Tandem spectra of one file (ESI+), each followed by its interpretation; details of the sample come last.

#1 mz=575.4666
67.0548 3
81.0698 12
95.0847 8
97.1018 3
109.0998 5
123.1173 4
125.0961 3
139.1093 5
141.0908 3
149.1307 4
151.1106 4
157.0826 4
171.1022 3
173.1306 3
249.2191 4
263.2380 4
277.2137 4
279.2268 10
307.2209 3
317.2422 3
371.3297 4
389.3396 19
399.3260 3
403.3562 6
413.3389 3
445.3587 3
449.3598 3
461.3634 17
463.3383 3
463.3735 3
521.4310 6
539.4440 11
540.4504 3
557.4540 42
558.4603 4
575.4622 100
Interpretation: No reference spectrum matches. No formula scored well. Losses from the precursor: H2O to 557.4540, 2 H2O to 539.4440. Fragments with one fitting formula: 141.0908 C8H13O2+, 125.0961 C8H13O+, 123.1173 C9H15+, 97.1018 C7H13+, 95.0847 C7H11+, 81.0698 C6H9+, 67.0548 C5H7+.

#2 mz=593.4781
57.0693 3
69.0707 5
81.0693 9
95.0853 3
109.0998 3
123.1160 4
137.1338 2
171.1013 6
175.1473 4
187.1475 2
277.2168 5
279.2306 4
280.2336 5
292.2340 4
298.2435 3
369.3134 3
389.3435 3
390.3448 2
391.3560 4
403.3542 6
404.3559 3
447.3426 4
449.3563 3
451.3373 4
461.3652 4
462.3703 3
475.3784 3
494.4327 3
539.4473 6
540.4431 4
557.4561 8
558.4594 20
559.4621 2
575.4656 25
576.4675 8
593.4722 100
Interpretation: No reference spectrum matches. No formula scored well. Losses from the precursor: H2O to 575.4656, 2 H2O to 557.4561. Fragments with one fitting formula: 171.1013 C9H15O3+, 123.1160 C9H15+, 95.0853 C7H11+, 81.0693 C6H9+, 57.0693 C4H9+.

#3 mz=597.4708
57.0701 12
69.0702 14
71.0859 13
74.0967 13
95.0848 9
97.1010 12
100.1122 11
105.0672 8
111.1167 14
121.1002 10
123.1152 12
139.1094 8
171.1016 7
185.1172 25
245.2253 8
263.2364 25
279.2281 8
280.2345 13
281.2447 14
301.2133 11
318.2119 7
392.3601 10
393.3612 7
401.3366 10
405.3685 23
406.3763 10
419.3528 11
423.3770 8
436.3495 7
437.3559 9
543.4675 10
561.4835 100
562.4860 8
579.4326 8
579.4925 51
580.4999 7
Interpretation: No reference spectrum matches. No formula scored well. Fragments with one fitting formula: 171.1016 C9H15O3+, 121.1002 C9H13+, 111.1167 C8H15+, 100.1122 C6H14N+, 97.1010 C7H13+, 95.0848 C7H11+, 74.0967 C4H12N+, 71.0859 C5H11+, 69.0702 C5H9+, 57.0701 C4H9+.

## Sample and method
Source: Homo sapiens
Instrument: 6545 Q-TOF LC/MS
Study: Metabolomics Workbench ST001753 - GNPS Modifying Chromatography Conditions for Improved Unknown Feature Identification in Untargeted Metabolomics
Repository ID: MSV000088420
